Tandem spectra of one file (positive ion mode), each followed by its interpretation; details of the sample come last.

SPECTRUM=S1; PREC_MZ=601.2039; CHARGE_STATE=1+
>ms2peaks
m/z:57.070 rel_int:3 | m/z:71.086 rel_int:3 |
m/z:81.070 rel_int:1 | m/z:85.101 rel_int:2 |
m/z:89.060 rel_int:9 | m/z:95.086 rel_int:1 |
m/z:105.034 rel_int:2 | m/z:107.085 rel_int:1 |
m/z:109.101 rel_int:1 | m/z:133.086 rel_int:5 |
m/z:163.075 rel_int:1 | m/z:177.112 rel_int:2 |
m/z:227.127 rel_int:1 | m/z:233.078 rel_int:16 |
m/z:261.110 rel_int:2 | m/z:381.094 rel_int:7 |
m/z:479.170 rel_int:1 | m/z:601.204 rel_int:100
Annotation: Ion C32H34NaO10+, likely [M+Na]+ of C32H34O10; structure open. Another ion of the same compound would help confirm this. Estimated probability 0.83. RT = 425 s.
Peak formulas, by exact mass: m/z 601.204 C32H34NaO10+ precursor; m/z 479.170 C27H27O8+; m/z 381.094 C19H18NaO7+; m/z 261.110 C13H18NaO4+; m/z 233.078 C11H14NaO4+; m/z 227.127 C12H19O4+; m/z 177.112 C8H17O4+; m/z 163.075 C10H11O2+; m/z 133.086 C6H13O3+; m/z 109.101 C8H13+; m/z 107.085 C8H11+; m/z 105.034 C7H5O+; m/z 95.086 C7H11+; m/z 89.060 C4H9O2+; m/z 85.101 C6H13+; m/z 81.070 C6H9+; m/z 71.086 C5H11+; m/z 57.070 C4H9+

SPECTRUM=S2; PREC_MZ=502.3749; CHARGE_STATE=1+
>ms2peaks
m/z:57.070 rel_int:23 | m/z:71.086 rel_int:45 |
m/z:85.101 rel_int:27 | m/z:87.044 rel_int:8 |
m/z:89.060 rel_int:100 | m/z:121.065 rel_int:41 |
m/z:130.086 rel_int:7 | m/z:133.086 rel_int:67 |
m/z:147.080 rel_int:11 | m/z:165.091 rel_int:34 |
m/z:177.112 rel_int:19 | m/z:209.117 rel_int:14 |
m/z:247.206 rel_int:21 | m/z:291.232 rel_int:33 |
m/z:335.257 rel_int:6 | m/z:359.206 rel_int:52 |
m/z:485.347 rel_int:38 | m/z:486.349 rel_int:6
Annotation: [M+NH4]+ of C27H48O7; a weak lead is CCCCCCCCCc1ccc(OCCOCCOCCOCCOCCOCCO)cc1 or something close to it. Class: Benzene and substituted derivatives. Estimated probability 0.51. RT = 425 s.
Possible structures for C27H48O7 [M+NH4]+ (probability): CCCCCCC(C)(C)c1ccc(OCCOCCOCCOCCOCCOCCO)cc1, p=0.21; CCCCCCCCCc1ccc(OCCOCCOCCOCCOCCOCCO)cc1, p=0.14; not listed, p=0.65
Peak formulas, by exact mass: m/z 485.347 C27H49O7+ (NH3 lost); m/z 359.206 C18H31O7+; m/z 247.206 C17H27O+; m/z 209.117 C12H17O3+; m/z 165.091 C10H13O2+; m/z 147.080 C10H11O+; m/z 121.065 C8H9O+; m/z 87.044 C4H7O2+; m/z 85.101 C6H13+; m/z 71.086 C5H11+; m/z 57.070 C4H9+

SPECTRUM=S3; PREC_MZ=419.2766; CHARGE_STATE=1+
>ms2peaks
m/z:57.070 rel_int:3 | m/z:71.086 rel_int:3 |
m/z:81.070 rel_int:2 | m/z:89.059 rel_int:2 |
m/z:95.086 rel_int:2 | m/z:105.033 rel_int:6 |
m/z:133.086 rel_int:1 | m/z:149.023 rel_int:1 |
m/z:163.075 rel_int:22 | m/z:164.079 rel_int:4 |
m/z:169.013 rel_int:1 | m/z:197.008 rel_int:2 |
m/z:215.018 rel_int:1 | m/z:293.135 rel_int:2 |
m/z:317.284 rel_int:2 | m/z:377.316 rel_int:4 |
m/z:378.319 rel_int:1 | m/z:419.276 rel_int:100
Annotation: Ion formula probably C23H40NaO5+. Estimated probability 0.63. RT = 427 s.
Possible structures for C23H40O5 [M+Na]+ (probability): nonoxynol 4, CCCCCCCCCc1ccc(OCCOCCOCCOCCO)cc1, p=0.09; CCCCCCC(C)(C)c1ccc(OCCOCCOCCOCCO)cc1, p=0.07; not listed, p=0.84
Peak formulas, by exact mass: m/z 419.276 C23H40NaO5+ precursor; m/z 317.284 C22H37O+; m/z 293.135 C14H22NaO5+; m/z 163.075 C10H11O2+; m/z 149.023 C8H5O3+; m/z 105.033 C7H5O+; m/z 95.086 C7H11+; m/z 81.070 C6H9+; m/z 71.086 C5H11+; m/z 57.070 C4H9+

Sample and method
Source given for the study: built environment
Acquired on: Q Exactive
Sample metadata: setting: research building; extract: 50% ethanol; material: wood surface swab; surface location: couch_Rarmrest; method: C18 positive ESI Q Exactive Plus
Data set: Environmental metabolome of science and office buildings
